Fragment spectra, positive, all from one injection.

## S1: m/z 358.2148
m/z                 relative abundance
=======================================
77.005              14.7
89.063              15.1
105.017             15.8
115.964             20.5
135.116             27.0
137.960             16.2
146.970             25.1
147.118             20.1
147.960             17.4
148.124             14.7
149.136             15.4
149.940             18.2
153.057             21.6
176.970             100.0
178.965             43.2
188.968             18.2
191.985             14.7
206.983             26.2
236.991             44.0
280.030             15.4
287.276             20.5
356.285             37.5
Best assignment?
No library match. Formula: undetermined. By mass alone: 147.118 C11H15+. Observed at 8.0 min.

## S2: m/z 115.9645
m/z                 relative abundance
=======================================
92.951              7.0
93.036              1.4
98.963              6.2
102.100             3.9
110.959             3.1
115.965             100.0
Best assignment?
Reads as inorganic or metal-containing ion. Observed at 8.0 min.

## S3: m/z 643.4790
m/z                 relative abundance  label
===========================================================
83.085              16.8                C6H11+
97.102              22.1                C7H13+
108.086             34.0
117.091             47.1                C6H13O2+
125.096             75.3                C8H13O+
133.080             15.6
143.106             28.0
171.018             17.5
171.097             16.3
175.133             34.5                C9H19O3+
189.110             35.7
227.129             48.0                C12H19O4+
233.183             15.6
313.203             17.5                C17H29O5+
313.278             33.3
369.230             76.2                C20H33O6+
387.238             74.6                C20H35O7+
388.242             27.1
455.374             59.0                C27H51O5+
483.362             59.0
625.470             100.0               C36H65O8+
626.475             24.7
What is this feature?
Ion formula probably C36H67O9+. Observed at 8.0 min.

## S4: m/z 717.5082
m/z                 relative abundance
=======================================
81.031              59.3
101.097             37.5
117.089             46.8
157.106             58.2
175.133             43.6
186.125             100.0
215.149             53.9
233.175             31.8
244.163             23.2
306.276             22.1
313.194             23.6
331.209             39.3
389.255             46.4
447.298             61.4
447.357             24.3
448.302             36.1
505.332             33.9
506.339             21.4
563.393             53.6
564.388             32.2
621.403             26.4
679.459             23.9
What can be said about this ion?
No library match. Formula: undetermined. By mass alone: 101.097 C6H13O+. Observed at 8.0 min.

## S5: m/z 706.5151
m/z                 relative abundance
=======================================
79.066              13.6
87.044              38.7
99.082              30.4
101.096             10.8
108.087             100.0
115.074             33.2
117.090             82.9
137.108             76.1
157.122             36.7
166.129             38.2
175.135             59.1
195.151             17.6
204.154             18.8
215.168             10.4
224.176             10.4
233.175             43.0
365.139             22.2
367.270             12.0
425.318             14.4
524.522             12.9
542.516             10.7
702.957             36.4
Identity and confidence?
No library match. Formula: undetermined. By mass alone: 137.108 C8H13N2+, 87.044 C4H7O2+. Observed at 8.1 min.

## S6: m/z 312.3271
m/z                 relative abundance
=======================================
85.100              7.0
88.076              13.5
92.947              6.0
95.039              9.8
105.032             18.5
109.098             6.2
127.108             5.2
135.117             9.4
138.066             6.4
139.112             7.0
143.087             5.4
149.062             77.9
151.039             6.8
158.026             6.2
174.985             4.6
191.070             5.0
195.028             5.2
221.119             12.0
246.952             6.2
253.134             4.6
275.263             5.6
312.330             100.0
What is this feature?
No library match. Formula: undetermined. By mass alone: 88.076 C4H10NO+. Observed at 8.1 min.

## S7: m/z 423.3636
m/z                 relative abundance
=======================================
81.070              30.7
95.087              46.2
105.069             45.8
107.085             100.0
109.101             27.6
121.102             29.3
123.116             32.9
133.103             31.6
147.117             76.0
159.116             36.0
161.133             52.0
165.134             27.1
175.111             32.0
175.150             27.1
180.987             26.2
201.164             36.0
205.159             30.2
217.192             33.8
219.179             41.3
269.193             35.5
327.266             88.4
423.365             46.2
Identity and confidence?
The ion is C30H47O+. Observed at 8.1 min.

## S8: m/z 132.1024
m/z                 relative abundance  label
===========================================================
78.999              8.3
86.096              100.0               C5H12N+
87.100              7.8
88.007              7.6
91.900              8.7
98.006              6.6
100.014             9.2
109.020             9.0
115.965             17.5
116.974             6.4
121.964             9.7
132.101             53.9                C6H14NO2+ precursor
Identity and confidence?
[M+H]+ of C6H13NO2; a weak lead is Leucine, CC(C)CC(N)C(=O)O or something close to it. Class: Carboxylic acids and derivatives. Observed at 8.2 min.
Possible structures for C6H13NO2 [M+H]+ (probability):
- Leucine, CC(C)CC(N)C(=O)O (50%)
- Isoleucine, CCC(C)C(N)C(=O)O (7%)
- something else (43%)

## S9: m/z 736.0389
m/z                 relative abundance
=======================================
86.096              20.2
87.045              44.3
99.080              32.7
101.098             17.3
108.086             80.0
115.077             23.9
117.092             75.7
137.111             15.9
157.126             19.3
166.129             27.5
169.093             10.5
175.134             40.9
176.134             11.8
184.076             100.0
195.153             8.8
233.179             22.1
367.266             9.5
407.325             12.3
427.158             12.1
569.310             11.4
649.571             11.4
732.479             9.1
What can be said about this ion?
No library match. Formula: undetermined. By mass alone: 117.092 C6H13O2+, 87.045 C4H7O2+, 86.096 C5H12N+. Observed at 8.2 min.

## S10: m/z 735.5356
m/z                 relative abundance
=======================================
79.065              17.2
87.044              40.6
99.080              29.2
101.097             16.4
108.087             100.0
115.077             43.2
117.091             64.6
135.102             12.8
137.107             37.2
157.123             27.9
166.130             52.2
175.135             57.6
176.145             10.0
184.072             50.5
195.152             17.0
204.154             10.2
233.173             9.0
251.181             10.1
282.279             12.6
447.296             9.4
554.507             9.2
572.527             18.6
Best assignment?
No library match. Formula: undetermined. By mass alone: 137.107 C8H13N2+, 135.102 C6H15O3+, 115.077 C6H11O2+, 101.097 C6H13O+, 87.044 C4H7O2+. Observed at 8.2 min.

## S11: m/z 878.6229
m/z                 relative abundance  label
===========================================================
93.054              3.9
97.058              3.8
108.088             5.6
149.136             4.4
229.138             4.1
252.270             20.5                C17H34N+
253.267             4.8
264.233             4.9                 C17H30NO+
264.270             100.0               C18H34N+
265.271             7.8
266.292             5.1
277.159             4.4                 C20H21O+
282.279             5.2
283.278             3.9
456.246             4.1                 C19H38NO11+
518.503             17.1
519.515             4.9                 C35H67O2+
536.509             71.4                C34H66NO3+
537.513             14.0
822.938             3.8
860.615             26.3                C46H86NO13+
861.625             10.6                C46H87NO13+•
Identity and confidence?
Tentatively the lipid Hex2Cer 34:1;O3 (C46H87NO14, [M+H]+). Observed at 8.2 min.

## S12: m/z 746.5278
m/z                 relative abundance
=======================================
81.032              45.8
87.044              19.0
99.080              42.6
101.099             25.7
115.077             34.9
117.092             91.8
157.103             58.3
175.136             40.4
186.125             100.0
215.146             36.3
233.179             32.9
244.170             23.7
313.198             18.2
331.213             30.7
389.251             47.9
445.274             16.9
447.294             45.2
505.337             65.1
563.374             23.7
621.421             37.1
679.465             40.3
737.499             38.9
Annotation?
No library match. Formula: undetermined. By mass alone: 117.092 C6H13O2+, 87.044 C4H7O2+. Observed at 8.2 min.

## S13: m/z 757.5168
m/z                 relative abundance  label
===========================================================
117.091             2.3                 C6H13O2+
123.121             1.9
125.002             3.7
159.145             1.7
174.072             1.5
184.073             16.5                C5H15NO4P+
185.077             1.5
200.078             1.4
215.144             1.4                 C15H19O+
227.969             1.4
233.294             1.4
235.157             1.3
253.901             1.5
325.167             1.9                 C17H25O6+
332.212             1.5
372.248             1.4
438.002             1.8
447.292             2.5                 C26H42NO3P+•
506.329             1.5
735.484             2.2
737.495             1.6
757.518             100.0               C40H74N2O9P+ precursor
What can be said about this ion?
Ion formula probably C40H74N2O9P+. Observed at 8.2 min.
Possible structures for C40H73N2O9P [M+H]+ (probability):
- SM(d17:2(4E,8Z)/5-iso PGF2VI), CCCCCCCCC=CCCC=CC(O)C(COP(=O)([O-])OCC[N+](C)(C)C)NC(=O)CC=CCC1C(O)CC(O)C1C=CC(O)CCCCC (14%)
- something else (86%)

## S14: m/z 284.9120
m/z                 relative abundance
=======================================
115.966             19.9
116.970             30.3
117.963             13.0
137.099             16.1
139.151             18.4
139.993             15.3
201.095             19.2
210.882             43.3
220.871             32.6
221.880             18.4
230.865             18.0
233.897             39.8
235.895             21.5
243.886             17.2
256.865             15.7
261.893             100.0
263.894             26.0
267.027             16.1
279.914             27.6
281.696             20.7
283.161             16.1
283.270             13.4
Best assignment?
Reads as inorganic or metal-containing ion. Observed at 8.3 min.

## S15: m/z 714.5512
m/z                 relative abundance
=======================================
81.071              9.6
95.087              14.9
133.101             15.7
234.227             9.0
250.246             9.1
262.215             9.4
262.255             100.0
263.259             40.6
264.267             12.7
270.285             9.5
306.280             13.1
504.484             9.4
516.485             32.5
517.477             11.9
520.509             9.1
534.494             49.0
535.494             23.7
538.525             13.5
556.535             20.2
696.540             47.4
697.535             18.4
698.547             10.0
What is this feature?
Probably HexCer 34:2;O3, C40H75NO9, as [M+H]+. Observed at 8.3 min.

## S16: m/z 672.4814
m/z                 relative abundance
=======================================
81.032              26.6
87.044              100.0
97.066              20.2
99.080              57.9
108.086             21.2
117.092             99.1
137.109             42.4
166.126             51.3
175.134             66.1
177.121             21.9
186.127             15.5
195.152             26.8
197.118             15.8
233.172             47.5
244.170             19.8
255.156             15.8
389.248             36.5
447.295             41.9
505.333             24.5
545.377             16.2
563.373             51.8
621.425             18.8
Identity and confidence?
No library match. Formula: undetermined. By mass alone: 117.092 C6H13O2+, 87.044 C4H7O2+. Observed at 8.3 min.

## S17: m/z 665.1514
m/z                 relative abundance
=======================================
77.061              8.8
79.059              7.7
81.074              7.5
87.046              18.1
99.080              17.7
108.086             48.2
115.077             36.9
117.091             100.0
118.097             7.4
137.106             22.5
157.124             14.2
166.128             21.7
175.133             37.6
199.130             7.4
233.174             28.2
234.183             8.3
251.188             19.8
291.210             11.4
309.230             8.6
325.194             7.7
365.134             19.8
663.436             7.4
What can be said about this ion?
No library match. Formula: undetermined. By mass alone: 118.097 C4H12N3O+, 115.077 C6H11O2+. Observed at 8.4 min.

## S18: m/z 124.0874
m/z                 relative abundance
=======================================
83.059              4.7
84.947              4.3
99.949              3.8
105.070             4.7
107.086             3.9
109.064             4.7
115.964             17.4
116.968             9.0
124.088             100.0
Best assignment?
Ion formula probably C6H10N3+. Observed at 8.4 min.

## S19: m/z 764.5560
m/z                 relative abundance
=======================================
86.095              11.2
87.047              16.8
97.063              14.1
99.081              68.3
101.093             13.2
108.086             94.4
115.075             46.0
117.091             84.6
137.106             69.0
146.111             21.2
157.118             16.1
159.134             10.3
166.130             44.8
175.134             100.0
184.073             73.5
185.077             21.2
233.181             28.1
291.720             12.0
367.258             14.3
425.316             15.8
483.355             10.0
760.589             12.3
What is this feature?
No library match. Formula: undetermined. By mass alone: 99.081 C6H11O+. Observed at 8.4 min.

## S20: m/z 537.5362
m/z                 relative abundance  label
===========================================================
281.296             22.4                C18H37N2+
282.281             100.0               C18H36NO+
283.285             12.8
284.291             3.7
299.310             30.4
300.313             4.7
310.316             5.0
407.197             3.0
537.539             18.3                C34H69N2O2+ precursor
What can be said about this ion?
C34H69N2O2+; most likely C34H68N2O2 as [M+H]+. No structure assigned. A better scan would help confirm this. Observed at 8.4 min.
Possible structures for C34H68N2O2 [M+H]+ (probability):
- N-[2-(hexadecanoylamino)ethyl]hexadecanamide, CCCCCCCCCCCCCCCC(=O)NCCNC(=O)CCCCCCCCCCCCCCC (20%)
- 2-hexyl-N-[2-(2-hexyldecanoylamino)ethyl]decanamide, CCCCCCCCC(CCCCCC)C(=O)NCCNC(=O)C(CCCCCC)CCCCCCCC (6%)
- something else (74%)

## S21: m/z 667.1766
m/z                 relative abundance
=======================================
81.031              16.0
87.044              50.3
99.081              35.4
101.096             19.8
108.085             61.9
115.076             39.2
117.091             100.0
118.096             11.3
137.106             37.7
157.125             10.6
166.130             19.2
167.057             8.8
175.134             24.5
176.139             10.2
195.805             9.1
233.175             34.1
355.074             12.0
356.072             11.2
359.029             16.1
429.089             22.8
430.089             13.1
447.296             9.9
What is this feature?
Reads as siloxane background ion. A better scan would help confirm this. Observed at 8.5 min.

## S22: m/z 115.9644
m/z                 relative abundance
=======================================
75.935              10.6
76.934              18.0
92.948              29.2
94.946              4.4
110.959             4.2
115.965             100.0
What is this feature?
Reads as inorganic or metal-containing ion. Observed at 8.5 min.

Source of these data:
Species: Homo sapiens
Mass spectrometer: maXis
Study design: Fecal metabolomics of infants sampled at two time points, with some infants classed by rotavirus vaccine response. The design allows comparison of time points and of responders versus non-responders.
Extract: ethanol extraction
Material: stool
Recent antibiotic use: <1 month
Study: CMI - UVA Fecal Metabolomics 10.11.2018
Keywords: CMI, GNPS, Fecal, Metabolomics
MassIVE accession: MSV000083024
